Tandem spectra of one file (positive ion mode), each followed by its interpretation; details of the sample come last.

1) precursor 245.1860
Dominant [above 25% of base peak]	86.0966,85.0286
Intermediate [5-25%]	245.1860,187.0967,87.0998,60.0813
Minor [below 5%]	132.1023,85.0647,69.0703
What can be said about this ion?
Tentatively Leucylleucine, CC(C)CC(N)C(=O)NC(CC(C)C)C(=O)O or a related isomer (C12H24N2O3, [M+H]+). Retention time: 106 s.
Peak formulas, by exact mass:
- 245.1860: C12H25N2O3+ (precursor)
- 86.0966: C5H12N+ loss of C7H13NO3
- 85.0286: C4H5O2+ loss of C8H20N2O
- 60.0813: C3H10N+ loss of C9H15NO3
Chance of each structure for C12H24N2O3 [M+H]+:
- Leucylleucine, CC(C)CC(N)C(=O)NC(CC(C)C)C(=O)O 0.55
- H-Leu-Ile-OH, CCC(C)C(NC(=O)C(N)CC(C)C)C(=O)O 0.05
- H-Ile-Leu-OH, CCC(C)C(N)C(=O)NC(CC(C)C)C(=O)O 0.04
- Isoleucylisoleucine, CCC(C)C(N)C(=O)NC(C(=O)O)C(C)CC 0.03
- none of these 0.33

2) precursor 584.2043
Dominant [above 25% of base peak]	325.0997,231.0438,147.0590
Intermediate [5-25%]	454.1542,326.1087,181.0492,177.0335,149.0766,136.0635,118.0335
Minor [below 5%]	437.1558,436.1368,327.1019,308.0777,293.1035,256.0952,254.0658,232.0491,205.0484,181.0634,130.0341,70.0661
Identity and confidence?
Tentative composition C21H38N5O10S2+. Retention time: 91 s.
Peak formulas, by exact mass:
- 181.0492: C9H9O4+
- 147.0590: C5H11N2OS+
- 136.0635: C7H8N2O+•

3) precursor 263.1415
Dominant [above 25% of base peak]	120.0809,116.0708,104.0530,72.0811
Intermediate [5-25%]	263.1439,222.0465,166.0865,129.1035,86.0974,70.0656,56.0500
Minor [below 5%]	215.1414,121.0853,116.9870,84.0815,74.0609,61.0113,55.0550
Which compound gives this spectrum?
C11H23N2O3S+; most likely C11H22N2O3S as [M+H]+. No structure assigned. Class: Carboxylic acids and derivatives. Retention time: 99 s.
Peak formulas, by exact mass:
- 263.1439: C11H23N2O3S+ (precursor)
- 166.0865: C9H12NO2+ loss of C2H11NOS
- 129.1035: C6H13N2O+ loss of C5H10O2S
- 120.0809: C8H10N+ loss of C3H13NO3S
- 116.0708: C5H10NO2+ loss of C6H13NOS
- 104.0530: C4H10NS+ loss of C7H13NO3
- 86.0974: C5H12N+ loss of C6H11NO3S
- 72.0811: C4H10N+ loss of C7H13NO3S
- 70.0656: C4H8N+ loss of C7H15NO3S
- 56.0500: C3H6N+
Chance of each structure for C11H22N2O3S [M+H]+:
- methionylisoleucine, CCC(C)C(NC(=O)C(N)CCSC)C(=O)O 0.10
- none of these 0.90

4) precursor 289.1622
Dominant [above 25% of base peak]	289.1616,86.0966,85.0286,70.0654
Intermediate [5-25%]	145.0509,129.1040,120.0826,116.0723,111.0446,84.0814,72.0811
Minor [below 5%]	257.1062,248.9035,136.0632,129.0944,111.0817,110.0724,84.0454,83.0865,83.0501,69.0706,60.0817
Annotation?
Low-mass fragments fit 111.0817 C7H11O+, 86.0966 C5H12N+, 85.0286 C4H5O2+, 84.0814 C5H10N+, 84.0454 C4H6NO+, 83.0865 C6H11+, 83.0501 C5H7O+, 72.0811 C4H10N+, 70.0654 C4H8N+, 69.0706 C5H9+, 60.0817 C3H10N+. Often a marker: 86.0966 (leucine or isoleucine immonium), 85.0286 (the acylcarnitine marker), 84.0814 (lysine or pipecolate immonium); isomers are possible. Retention time: 117 s.

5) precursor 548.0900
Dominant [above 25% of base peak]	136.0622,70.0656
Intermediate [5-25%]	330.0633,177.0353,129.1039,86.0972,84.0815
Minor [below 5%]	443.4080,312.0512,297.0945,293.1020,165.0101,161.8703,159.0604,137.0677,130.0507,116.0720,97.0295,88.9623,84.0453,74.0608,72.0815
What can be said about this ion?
Low-mass fragments fit 86.0972 C5H12N+, 84.0815 C5H10N+, 70.0656 C4H8N+. Often a marker: 70.0656 (proline immonium); isomers are possible. Retention time: 97 s.

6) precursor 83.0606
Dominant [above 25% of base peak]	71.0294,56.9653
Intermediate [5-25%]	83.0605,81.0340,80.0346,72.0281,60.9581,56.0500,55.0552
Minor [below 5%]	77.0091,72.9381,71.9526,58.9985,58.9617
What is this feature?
Tentative composition C4H7N2+. This spectrum alone may not be enough to confirm it. Much of the strong signal is not assigned to this ion. Retention time: 106 s.

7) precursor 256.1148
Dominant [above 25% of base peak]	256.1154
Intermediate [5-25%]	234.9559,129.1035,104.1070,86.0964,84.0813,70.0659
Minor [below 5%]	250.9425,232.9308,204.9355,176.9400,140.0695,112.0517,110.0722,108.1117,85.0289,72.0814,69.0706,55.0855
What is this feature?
[M+Na]+ of C10H19NO5; best candidate, uncertain: Methyl pantothenate, COC(=O)CCNC(=O)C(O)C(C)(C)CO. Class: Carboxylic acids and derivatives. Another ion of the same compound would help confirm this. Retention time: 92 s.
Peak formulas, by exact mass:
- 256.1154: C10H19NNaO5+ (precursor)
- 140.0695: C5H11NNaO2+ loss of C5H8O3
- 104.1070: C5H14NO+ loss of C5H5NaO4
- 86.0964: C5H12N+ loss of C5H7NaO5
- 85.0289: C4H5O2+ loss of C6H14NNaO3
- 84.0813: C5H10N+ loss of C5H9NaO5
- 72.0814: C4H10N+ loss of C6H9NaO5
- 70.0659: C4H8N+ loss of C6H11NaO5
- 69.0706: C5H9+ loss of C5H10NNaO5

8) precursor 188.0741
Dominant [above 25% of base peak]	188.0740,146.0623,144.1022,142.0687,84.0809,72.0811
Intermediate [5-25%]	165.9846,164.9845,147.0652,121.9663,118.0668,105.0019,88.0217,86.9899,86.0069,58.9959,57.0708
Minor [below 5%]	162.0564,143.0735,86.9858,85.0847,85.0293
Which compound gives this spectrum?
C8H14NO2S+; most likely C8H13NO2S as [M+H]+. No structure assigned. Class: Carboxylic acids and derivatives. Retention time: 92 s.
Peak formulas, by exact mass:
- 188.0740: C8H14NO2S+ (precursor)
- 144.1022: C7H14NO2+ loss of CS
- 142.0687: C7H12NS+ loss of CH2O2
- 88.0217: C3H6NS+ loss of C5H8O2
- 86.9899: C3H3OS+ loss of C5H11NO
- 86.0069: C3H4NS+ loss of C5H10O2
- 84.0809: C5H10N+ loss of C3H4O2S
- 72.0811: C4H10N+ loss of C4H4O2S
- 58.9959: C2H3S+ loss of C6H11NO2
- 57.0708: C4H9+ loss of C4H5NO2S
Chance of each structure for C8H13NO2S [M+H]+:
- 2-butan-2-yl-4,5-dihydro-1,3-thiazole-4-carboxylic acid, CCC(C)C1=NC(C(=O)O)CS1 0.14
- CC(C)CC1=NC(C(=O)O)CS1 0.13
- CCCCC1=NC(C(=O)O)CS1 (in silico) 0.11
- none of these 0.62

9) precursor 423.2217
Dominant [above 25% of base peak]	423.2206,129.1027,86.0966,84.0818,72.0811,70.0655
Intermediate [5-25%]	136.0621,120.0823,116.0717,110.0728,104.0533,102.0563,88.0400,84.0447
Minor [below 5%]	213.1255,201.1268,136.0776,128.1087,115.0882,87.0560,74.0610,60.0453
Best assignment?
Low-mass fragments fit 116.0717 C5H10NO2+, 88.0400 C3H6NO2+, 87.0560 C3H7N2O+, 86.0966 C5H12N+, 84.0818 C5H10N+, 84.0447 C4H6NO+, 74.0610 C3H8NO+, 72.0811 C4H10N+, 70.0655 C4H8N+, 60.0453 C2H6NO+. Often a marker: 86.0966 (leucine or isoleucine immonium), 84.0818 (lysine or pipecolate immonium), 84.0447 (glutamate or glutamine fragment); isomers are possible. Retention time: 116 s.

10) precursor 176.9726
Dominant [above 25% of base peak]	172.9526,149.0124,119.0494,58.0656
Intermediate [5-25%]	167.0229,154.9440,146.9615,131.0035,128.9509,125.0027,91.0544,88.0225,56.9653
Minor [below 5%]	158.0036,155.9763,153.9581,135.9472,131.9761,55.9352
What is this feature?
Unassigned. Retention time: 94 s.

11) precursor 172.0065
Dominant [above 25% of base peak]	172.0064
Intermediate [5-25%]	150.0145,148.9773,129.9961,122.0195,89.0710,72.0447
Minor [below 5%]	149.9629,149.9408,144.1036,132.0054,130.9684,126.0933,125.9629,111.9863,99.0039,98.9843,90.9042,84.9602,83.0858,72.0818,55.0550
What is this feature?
Tentative composition C6H6NO3S+. Retention time: 95 s.

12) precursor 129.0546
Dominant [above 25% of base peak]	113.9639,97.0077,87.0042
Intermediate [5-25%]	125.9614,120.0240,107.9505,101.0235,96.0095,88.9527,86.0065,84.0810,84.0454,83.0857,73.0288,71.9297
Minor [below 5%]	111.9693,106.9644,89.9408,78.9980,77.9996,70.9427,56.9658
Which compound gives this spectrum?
Tentative composition C6H9O3+. This spectrum alone may not be enough to confirm it. Much of the strong signal is not assigned to this ion. Retention time: 99 s.

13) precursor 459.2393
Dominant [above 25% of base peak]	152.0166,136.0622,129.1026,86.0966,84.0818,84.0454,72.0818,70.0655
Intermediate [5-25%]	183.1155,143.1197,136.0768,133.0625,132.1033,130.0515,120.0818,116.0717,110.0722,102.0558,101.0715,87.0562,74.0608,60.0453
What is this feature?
Low-mass fragments fit 136.0768 C8H10NO+, 120.0818 C8H10N+, 116.0717 C5H10NO2+, 102.0558 C4H8NO2+, 101.0715 C4H9N2O+, 87.0562 C3H7N2O+, 86.0966 C5H12N+, 84.0818 C5H10N+, 84.0454 C4H6NO+, 74.0608 C3H8NO+, 72.0818 C4H10N+, 70.0655 C4H8N+, 60.0453 C2H6NO+. Often a marker: 86.0966 (leucine or isoleucine immonium), 84.0818 (lysine or pipecolate immonium), 84.0454 (glutamate or glutamine fragment); isomers are possible. Retention time: 104 s.

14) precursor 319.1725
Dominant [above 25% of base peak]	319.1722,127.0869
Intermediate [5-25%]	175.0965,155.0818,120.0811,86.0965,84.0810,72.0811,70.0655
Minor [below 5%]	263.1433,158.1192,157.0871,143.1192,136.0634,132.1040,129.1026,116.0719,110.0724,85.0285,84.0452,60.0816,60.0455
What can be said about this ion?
Low-mass fragments fit 120.0811 C8H10N+, 116.0719 C5H10NO2+, 86.0965 C5H12N+, 85.0285 C4H5O2+, 84.0810 C5H10N+, 72.0811 C4H10N+, 70.0655 C4H8N+, 60.0816 C3H10N+, 60.0455 C2H6NO+. Often a marker: 120.0811 (phenylalanine immonium), 86.0965 (leucine or isoleucine immonium), 85.0285 (the acylcarnitine marker); isomers are possible. Retention time: 115 s.

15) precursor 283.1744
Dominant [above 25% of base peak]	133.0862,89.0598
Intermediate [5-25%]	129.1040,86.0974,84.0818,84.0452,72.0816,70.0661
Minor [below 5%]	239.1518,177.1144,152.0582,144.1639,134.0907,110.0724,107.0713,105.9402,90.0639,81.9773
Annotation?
Low-mass fragments fit 89.0598 C4H9O2+, 86.0974 C5H12N+, 84.0818 C5H10N+, 84.0452 C4H6NO+, 72.0816 C4H10N+, 70.0661 C4H8N+. Often a marker: 89.0598 (polyethylene glycol unit); isomers are possible. Retention time: 93 s.

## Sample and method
Species: Mus musculus
Mass spectrometer: Q-Exactive
Preparation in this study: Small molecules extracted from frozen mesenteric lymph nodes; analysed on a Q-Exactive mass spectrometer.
Material: mesenteric lymph node
Medium: high-fat diet
Genotype: LDLR knockout
Title: Mouse Mesenteric Lymph Node Metabolites
Keywords: Mouse, Lymph Node
Accession: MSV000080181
